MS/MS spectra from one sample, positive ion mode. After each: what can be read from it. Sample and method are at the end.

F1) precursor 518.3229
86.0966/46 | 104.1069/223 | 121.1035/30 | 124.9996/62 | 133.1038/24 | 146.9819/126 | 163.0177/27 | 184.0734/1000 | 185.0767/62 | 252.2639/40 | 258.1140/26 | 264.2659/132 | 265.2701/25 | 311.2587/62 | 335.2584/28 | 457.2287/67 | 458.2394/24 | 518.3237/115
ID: Tentatively the lipid LPC 18:3 (C26H48NO7P, [M+H]+). Elutes at 188 s.
Assigned peaks: m/z 86.0966 C5H12N+ | m/z 104.1069 C5H14NO+ | m/z 124.9996 C2H6O4P+ | m/z 184.0734 C5H15NO4P+ | m/z 518.3237 C26H49NO7P+ (precursor)

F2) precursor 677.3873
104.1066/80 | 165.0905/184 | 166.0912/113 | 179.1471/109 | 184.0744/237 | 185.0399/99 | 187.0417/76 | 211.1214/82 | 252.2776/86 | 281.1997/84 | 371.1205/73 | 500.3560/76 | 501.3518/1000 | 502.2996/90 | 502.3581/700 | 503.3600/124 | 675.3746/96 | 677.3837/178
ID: Tentative composition C35H58NaO11+. This ion alone may not settle the call. Elutes at 189 s.

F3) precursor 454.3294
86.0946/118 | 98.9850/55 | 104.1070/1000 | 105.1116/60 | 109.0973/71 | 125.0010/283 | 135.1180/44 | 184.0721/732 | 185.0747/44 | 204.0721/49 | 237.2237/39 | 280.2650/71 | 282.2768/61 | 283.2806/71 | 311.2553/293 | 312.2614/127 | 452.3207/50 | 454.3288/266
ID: Probably LPC O-14:0, C22H48NO6P, as [M+H]+. This scan alone may not settle the call. Elutes at 189 s.
Assigned peaks: m/z 104.1070 C5H14NO+ | m/z 184.0721 C5H15NO4P+ | m/z 454.3288 C22H49NO6P+ (precursor)

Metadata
Organism: Mus musculus
Acquired on: impact
Genotype: ApoE knockout
Material: feces
Dataset: ApoE-Knockout Mice Hypoxia Antibiotics
Accession: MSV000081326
